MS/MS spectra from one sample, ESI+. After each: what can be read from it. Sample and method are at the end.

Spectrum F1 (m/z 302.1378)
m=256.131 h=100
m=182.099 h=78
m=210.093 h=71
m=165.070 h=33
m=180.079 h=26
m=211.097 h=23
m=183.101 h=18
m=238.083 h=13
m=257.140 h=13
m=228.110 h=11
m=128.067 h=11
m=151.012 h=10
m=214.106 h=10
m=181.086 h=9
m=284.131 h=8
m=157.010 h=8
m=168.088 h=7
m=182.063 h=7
Composition C17H20NO4+; not identified further. This scan alone may not settle the call. Elutes at 357 s.

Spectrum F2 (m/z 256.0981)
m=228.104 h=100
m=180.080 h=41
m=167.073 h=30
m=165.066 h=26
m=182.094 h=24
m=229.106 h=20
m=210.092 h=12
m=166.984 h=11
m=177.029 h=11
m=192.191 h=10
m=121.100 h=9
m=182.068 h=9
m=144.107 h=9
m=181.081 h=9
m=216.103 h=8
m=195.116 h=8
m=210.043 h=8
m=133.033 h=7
C15H14NO3+; most likely C15H13NO3 as [M+H]+. No structure assigned. Elutes at 361 s.
Peak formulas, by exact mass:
- 180.080 C13H10N+
- 210.092 C14H12NO+
- 228.104 C14H14NO2+

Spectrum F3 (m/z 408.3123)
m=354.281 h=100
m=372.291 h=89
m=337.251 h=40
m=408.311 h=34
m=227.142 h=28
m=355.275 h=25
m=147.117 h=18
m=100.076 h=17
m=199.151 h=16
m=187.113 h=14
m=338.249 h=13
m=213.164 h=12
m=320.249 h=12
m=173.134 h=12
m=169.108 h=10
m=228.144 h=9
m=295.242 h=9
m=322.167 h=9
C24H42NO4+; most likely C24H41NO4 as [M+H]+. No structure assigned. Elutes at 362 s.
Structure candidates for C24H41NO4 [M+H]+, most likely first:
- CC(CCC(N)=O)C1CCC2C3C(O)CC4CC(O)CCC4(C)C3CC(O)C12C 0.44
- CC(CCC(=O)O)C1CCC2C3C(O)CC4CC(N)CCC4(C)C3CC(O)C12C 0.04
- something else 0.52
Peak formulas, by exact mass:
- 100.076 C5H10NO+
- 147.117 C11H15+
- 173.134 C13H17+
- 187.113 C13H15O+
- 213.164 C16H21+
- 295.242 C22H31+
- 337.251 C24H33O+
- 338.249 C23H32NO+
- 354.281 C24H36NO+
- 372.291 C24H38NO2+
- 408.311 C24H42NO4+ (precursor)

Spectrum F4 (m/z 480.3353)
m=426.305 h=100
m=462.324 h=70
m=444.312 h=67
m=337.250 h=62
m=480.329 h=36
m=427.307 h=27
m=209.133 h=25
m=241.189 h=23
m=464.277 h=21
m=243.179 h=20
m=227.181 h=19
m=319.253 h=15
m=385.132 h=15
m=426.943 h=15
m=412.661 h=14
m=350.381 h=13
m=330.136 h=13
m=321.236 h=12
C27H46NO6+; most likely C27H45NO6 as [M+H]+. No structure assigned. Elutes at 362 s.

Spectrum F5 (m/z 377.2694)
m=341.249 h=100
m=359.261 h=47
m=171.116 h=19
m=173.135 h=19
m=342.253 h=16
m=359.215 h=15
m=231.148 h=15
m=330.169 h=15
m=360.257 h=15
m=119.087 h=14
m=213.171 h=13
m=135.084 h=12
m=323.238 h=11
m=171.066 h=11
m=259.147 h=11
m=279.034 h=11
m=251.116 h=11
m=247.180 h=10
C23H37O4+; most likely C23H36O4 as [M+H]+. No structure assigned. Elutes at 366 s.
Peak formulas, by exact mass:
- 171.066 C8H11O4+
- 171.116 C13H15+
- 323.238 C23H31O+
- 341.249 C23H33O2+
- 359.261 C23H35O3+

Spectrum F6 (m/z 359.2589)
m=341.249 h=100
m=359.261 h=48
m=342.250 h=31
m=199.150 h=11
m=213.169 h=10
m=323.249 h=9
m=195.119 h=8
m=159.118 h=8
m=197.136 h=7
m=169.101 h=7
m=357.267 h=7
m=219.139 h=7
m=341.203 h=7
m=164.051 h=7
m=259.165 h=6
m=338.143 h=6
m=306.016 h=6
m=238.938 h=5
C23H35O3+; most likely C23H34O3 as [M+H]+. No structure assigned. Elutes at 366 s.
Peak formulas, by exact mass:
- 159.118 C12H15+
- 169.101 C13H13+
- 219.139 C14H19O2+
- 341.249 C23H33O2+
- 359.261 C23H35O3+ (precursor)

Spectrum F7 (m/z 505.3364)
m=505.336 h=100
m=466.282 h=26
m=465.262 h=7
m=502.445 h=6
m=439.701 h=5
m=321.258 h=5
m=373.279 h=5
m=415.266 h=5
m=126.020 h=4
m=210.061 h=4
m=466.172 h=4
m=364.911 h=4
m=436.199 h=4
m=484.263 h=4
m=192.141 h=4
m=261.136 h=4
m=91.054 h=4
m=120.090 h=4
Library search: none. No formula scored well. By mass alone: 126.020 C5H4NO3+, 91.054 C7H7+. Elutes at 372 s.

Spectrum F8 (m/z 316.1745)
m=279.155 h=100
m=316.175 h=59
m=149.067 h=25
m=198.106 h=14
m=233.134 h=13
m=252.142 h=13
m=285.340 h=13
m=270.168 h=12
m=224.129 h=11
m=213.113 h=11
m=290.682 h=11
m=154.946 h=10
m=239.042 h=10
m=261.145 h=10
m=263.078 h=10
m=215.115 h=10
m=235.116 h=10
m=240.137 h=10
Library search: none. No formula scored well. Mass differences fit CH2O2 to 270.168. Elutes at 374 s.

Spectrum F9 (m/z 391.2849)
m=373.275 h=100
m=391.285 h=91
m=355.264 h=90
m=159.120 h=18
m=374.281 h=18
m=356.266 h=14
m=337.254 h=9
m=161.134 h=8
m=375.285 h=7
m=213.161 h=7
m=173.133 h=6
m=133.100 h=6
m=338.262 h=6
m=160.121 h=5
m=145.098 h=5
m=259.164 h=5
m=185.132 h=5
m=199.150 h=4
Tentatively cholic acid, CC(CCC(=O)O)C1CCC2C3C(O)CC4CC(O)CCC4(C)C3CC(O)C12C or a related isomer (C24H40O5, [M+H-H2O]+). Elutes at 375 s.
Structure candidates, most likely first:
- 3beta-Hydroxy-11-oxo-5beta-cholan-24-oic Acid, CC(CCC(=O)O)C1CCC2C3CCC4CC(O)CCC4(C)C3C(=O)CC12C as [M+H]+ 0.06
- cholic acid, CC(CCC(=O)O)C1CCC2C3C(O)CC4CC(O)CCC4(C)C3CC(O)C12C as [M+H-H2O]+ 0.04
- 3a,7k-chenodeoxy-cholic-acid, CC(CCC(=O)O)C1CCC2C3C(=O)CC4CC(O)CCC4(C)C3CCC12C as [M+H]+ 0.04
- something else 0.86
Peak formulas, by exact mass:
- 133.100 C10H13+
- 161.134 C12H17+
- 173.133 C13H17+
- 185.132 C14H17+
- 337.254 C24H33O+
- 355.264 C24H35O2+
- 373.275 C24H37O3+
- 391.285 C24H39O4+ (precursor)

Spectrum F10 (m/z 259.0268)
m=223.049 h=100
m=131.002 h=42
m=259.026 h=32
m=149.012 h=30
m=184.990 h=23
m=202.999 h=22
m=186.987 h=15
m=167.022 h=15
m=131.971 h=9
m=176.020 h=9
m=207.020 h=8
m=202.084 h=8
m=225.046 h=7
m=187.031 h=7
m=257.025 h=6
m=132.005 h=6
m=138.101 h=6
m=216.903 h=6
Likely iron adduct ion: FeC9H15O5+. Elutes at 385 s.

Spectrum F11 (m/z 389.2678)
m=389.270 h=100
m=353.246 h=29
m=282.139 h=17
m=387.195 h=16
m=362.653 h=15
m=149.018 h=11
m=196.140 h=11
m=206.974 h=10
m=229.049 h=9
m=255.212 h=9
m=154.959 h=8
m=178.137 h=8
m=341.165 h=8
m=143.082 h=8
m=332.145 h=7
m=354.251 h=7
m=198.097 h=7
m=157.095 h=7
Tentative composition C24H37O4+. This spectrum alone may not be enough to confirm it. Elutes at 389 s.

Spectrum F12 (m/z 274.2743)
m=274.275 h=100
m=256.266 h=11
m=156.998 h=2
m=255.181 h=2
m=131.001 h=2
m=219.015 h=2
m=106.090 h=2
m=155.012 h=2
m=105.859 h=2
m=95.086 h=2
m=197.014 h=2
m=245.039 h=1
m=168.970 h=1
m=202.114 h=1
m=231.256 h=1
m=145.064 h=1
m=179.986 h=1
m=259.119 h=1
Composition C16H36NO2+; not identified further. Elutes at 394 s.

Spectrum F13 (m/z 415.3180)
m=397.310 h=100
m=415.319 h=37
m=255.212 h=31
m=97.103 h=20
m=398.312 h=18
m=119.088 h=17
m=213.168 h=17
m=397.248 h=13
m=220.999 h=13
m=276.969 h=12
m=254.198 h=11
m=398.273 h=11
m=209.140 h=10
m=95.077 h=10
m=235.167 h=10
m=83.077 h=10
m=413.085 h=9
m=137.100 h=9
C27H43O3+; most likely C27H42O3 as [M+H]+. No structure assigned. This scan alone may not settle the call. Elutes at 408 s.
Peak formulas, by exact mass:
- 97.103 C7H13+
- 255.212 C19H27+
- 397.310 C27H41O2+
- 415.319 C27H43O3+ (precursor)

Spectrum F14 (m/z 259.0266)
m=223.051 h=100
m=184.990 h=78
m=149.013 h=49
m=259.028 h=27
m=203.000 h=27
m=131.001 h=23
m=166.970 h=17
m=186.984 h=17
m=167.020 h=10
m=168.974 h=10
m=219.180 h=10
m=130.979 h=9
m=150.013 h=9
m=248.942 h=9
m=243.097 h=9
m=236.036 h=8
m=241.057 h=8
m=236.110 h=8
Reads as metal adduct ion. Elutes at 418 s.

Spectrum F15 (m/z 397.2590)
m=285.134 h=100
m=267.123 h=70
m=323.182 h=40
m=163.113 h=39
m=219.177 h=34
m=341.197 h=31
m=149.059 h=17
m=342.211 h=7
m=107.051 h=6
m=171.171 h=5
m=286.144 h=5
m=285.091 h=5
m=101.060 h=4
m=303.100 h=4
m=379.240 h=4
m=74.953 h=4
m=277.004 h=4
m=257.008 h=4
Tentatively CC(C)(C)c1cc(CCC(=O)OCC(CO)(CO)CO)cc(C(C)(C)C)c1O or a related isomer (C22H36O6, [M+H]+). Elutes at 419 s.
Structure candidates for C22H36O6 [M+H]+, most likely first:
- CC(C)(C)c1cc(CCC(=O)OCC(CO)(CO)CO)cc(C(C)(C)C)c1O 0.48
- something else 0.52
Peak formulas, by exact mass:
- 101.060 C5H9O2+
- 107.051 C7H7O+
- 149.059 C9H9O2+
- 163.113 C11H15O+
- 267.123 C14H19O5+
- 285.134 C14H21O6+
- 341.197 C18H29O6+

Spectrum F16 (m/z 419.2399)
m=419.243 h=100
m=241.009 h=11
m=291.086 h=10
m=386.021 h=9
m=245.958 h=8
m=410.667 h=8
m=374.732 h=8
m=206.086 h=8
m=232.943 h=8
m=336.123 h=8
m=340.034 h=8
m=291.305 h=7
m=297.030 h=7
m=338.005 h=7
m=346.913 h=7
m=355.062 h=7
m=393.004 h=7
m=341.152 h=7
Composition C22H36NaO6+; not identified further. This ion alone may not settle the call. Elutes at 421 s.

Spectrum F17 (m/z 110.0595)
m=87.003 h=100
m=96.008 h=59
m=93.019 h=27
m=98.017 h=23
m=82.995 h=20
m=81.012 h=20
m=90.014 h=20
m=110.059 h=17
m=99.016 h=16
Tentative composition C6H8NO+. Some main peaks are unassigned, so the spectrum may be mixed. Elutes at 424 s.

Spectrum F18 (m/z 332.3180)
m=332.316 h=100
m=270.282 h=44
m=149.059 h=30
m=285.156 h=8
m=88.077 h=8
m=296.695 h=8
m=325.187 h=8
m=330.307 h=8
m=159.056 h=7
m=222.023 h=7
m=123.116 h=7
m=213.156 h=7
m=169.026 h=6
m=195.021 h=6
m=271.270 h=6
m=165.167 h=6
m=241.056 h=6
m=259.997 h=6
Composition C19H42NO3+; not identified further. This scan alone may not settle the call. Elutes at 425 s.

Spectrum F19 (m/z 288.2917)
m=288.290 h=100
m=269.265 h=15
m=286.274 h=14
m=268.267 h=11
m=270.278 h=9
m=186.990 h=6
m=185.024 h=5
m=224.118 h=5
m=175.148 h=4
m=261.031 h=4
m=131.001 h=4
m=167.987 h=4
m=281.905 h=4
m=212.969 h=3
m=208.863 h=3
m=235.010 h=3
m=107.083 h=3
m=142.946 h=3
Tentative composition C17H38NO2+. This scan alone may not settle the call. Elutes at 429 s.

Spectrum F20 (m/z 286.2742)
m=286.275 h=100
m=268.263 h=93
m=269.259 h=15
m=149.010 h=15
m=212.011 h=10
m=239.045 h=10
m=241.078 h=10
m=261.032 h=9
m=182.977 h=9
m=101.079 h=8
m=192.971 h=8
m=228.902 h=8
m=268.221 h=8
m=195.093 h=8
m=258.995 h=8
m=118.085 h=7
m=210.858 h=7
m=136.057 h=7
C17H36NO2+; most likely C17H35NO2 as [M+H]+. No structure assigned. Elutes at 430 s.
Peak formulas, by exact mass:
- 268.263 C17H34NO+
- 286.275 C17H36NO2+ (precursor)

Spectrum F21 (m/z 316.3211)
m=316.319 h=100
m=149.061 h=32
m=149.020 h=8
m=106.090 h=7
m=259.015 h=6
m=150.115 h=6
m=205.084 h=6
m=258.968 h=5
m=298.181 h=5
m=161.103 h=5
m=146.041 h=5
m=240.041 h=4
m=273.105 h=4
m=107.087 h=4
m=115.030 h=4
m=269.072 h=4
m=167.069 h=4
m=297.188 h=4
Tentative composition C19H42NO2+. Elutes at 445 s.

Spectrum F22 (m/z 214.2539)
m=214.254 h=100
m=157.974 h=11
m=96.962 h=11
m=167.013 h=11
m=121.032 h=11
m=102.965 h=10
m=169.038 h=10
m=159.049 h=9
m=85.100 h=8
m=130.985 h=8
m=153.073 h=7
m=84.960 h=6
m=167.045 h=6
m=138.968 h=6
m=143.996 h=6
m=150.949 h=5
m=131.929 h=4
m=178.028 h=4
Tentative composition C14H32N+. This scan alone may not settle the call. Elutes at 451 s.

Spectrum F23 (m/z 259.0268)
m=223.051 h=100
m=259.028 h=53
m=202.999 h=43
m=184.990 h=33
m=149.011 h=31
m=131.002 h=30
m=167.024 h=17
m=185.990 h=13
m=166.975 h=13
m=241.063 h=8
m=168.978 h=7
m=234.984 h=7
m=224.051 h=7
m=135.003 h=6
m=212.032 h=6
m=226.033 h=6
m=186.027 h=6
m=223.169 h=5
Likely iron adduct ion: FeC9H15O5+. Elutes at 454 s.

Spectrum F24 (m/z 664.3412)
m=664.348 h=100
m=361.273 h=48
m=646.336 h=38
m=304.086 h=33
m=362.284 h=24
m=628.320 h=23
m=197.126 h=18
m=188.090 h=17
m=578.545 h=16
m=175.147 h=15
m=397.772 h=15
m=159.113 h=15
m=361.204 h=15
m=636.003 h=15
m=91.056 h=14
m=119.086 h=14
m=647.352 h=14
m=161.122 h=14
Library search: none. No formula scored well. Mass differences fit 2 H2O to 628.320. By mass alone: 119.086 C9H11+. Elutes at 459 s.

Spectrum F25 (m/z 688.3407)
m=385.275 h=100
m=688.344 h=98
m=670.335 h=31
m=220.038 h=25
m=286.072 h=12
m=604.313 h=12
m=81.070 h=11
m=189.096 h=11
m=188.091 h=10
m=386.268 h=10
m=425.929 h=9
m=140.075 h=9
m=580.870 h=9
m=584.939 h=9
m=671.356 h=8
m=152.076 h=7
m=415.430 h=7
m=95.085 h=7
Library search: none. No formula scored well. By mass alone: 81.070 C6H9+. Elutes at 461 s.

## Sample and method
Organism: Mus musculus
Mass spectrometer: Bruker impact HD (Q-TOF)
Sample metadata: material: maternal liver; time: embryonic day 17.5
Title: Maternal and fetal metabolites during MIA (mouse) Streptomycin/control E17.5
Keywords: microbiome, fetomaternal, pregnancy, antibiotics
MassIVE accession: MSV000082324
